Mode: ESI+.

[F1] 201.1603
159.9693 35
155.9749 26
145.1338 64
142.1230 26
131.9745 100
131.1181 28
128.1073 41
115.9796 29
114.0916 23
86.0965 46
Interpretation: Likely formula C10H20N2O2 ([M+H]+, ion C10H21N2O2+). Retention time: 1.5 min.

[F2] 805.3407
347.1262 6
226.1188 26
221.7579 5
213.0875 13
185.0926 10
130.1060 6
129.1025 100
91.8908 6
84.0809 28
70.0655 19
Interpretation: Likely formula C32H52N8O14S ([M+H]+, ion C32H53N8O14S+). Retention time: 2.0 min.
Possible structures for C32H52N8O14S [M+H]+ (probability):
- CSCCC(NC(=O)C(CC(=O)O)NC(=O)C1CCCN1C(=O)C(CCC(=O)O)NC(=O)C(CCCCN)NC(=O)C(N)CC(=O)O)C(=O)NC(C)C(=O)O (in silico): 7%
- CSCCC(NC(=O)C(CC(=O)O)NC(=O)C1CCCN1C(=O)C(CCCCN)NC(=O)C(CC(=O)O)NC(=O)C(CO)NC(C)=O)C(=O)NC(C)C(=O)O: 6%
- other: 87%
Annotated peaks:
- 347.1262 C18H15N6O2+
- 226.1188 C10H16N3O3+
- 129.1025 C6H13N2O+
- 84.0809 C5H10N+
- 70.0655 C4H8N+

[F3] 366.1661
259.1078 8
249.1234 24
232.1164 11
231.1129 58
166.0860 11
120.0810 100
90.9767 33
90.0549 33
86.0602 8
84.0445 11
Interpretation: [M+H]+ of C17H23N3O6; a weak lead is Glu-Phe-Ala, CC(NC(=O)C(Cc1ccccc1)NC(=O)C(N)CCC(=O)O)C(=O)O or something close to it. Retention time: 1.3 min.
Possible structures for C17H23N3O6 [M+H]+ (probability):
- Glu-Phe-Ala, CC(NC(=O)C(Cc1ccccc1)NC(=O)C(N)CCC(=O)O)C(=O)O: 52%
- other: 48%
Annotated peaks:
- 259.1078 C14H15N2O3+
- 249.1234 C13H17N2O3+
- 231.1129 C13H15N2O2+
- 166.0860 C9H12NO2+
- 120.0810 C8H10N+
- 90.0549 C3H8NO2+
- 86.0602 C4H8NO+
- 84.0445 C4H6NO+

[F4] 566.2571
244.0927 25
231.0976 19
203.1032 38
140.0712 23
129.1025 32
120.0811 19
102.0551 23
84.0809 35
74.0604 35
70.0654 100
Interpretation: Fragments with one fitting formula: 140.0712 C7H10NO2+, 129.1025 C6H13N2O+, 120.0811 C8H10N+, 102.0551 C4H8NO2+, 84.0809 C5H10N+, 74.0604 C3H8NO+, 70.0654 C4H8N+. Commonly read as 120.0811 (phenylalanine immonium), 84.0809 (lysine or pipecolate immonium), 70.0654 (proline immonium), though other structures fit. Candidate ion formulas, none certain: C23H40N3O13+, score 0.08. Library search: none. Retention time: 2.1 min.

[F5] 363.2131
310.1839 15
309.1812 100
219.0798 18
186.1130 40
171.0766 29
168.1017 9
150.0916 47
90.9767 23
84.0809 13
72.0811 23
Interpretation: Precursor loses 3 H2O to 309.1812. Fragments with one fitting formula: 171.0766 C7H11N2O3+, 150.0916 C9H12NO+, 84.0809 C5H10N+, 72.0811 C4H10N+. Candidate ion formulas, none certain: C16H31N2O7+, score 0.29. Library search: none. Retention time: 1.5 min.

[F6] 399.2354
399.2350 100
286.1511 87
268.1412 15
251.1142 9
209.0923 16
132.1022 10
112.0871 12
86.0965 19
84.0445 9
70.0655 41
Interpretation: Likely magnesium adduct ion: MgC18H35N2O6+. Retention time: 2.1 min.

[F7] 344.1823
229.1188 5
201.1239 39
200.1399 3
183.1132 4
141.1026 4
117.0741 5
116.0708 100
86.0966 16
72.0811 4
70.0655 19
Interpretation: [M+H]+ of C15H25N3O6; a weak lead is Asp-Ile-Pro, CCC(C)C(NC(=O)C(N)CC(=O)O)C(=O)N1CCCC1C(=O)O or something close to it. Class: Carboxylic acids and derivatives. Retention time: 2.0 min.
Possible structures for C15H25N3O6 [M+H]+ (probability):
- Asp-Ile-Pro, CCC(C)C(NC(=O)C(N)CC(=O)O)C(=O)N1CCCC1C(=O)O: 58%
- Asp-Leu-Pro, CC(C)CC(NC(=O)C(N)CC(=O)O)C(=O)N1CCCC1C(=O)O: 5%
- other: 37%
Annotated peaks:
- 229.1188 C10H17N2O4+
- 201.1239 C9H17N2O3+
- 183.1132 C9H15N2O2+
- 141.1026 C7H13N2O+
- 116.0708 C5H10NO2+
- 86.0966 C5H12N+
- 70.0655 C4H8N+

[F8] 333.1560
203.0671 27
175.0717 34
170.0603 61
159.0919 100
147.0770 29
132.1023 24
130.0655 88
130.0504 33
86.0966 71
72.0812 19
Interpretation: [M+H]+ of C16H20N4O4; a weak lead is tryptophylglutamine, NC(=O)CCC(NC(=O)C(N)Cc1c[nH]c2ccccc12)C(=O)O or something close to it. Retention time: 0.8 min.
Possible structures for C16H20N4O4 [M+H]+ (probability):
- tryptophylglutamine, NC(=O)CCC(NC(=O)C(N)Cc1c[nH]c2ccccc12)C(=O)O: 52%
- Tryptophyl-Gamma-glutamate, NC(CCC(=O)NC(=O)C(N)Cc1c[nH]c2ccccc12)C(=O)O: 3%
- other: 45%
Annotated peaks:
- 175.0717 C6H11N2O4+
- 170.0603 C11H8NO+
- 159.0919 C10H11N2+
- 147.0770 C5H11N2O3+
- 132.1023 C6H14NO2+
- 130.0655 C9H8N+
- 130.0504 C5H8NO3+
- 86.0966 C5H12N+
- 72.0812 C4H10N+

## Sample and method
Source: Homo sapiens
MS platform: Q Exactive
Preparation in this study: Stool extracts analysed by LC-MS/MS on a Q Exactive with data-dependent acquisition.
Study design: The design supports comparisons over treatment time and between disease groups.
Time: week 0
Material: feces
Clinical group: ulcerative colitis
Title: Untargeted Metabolomics Samples UCSD
Accession: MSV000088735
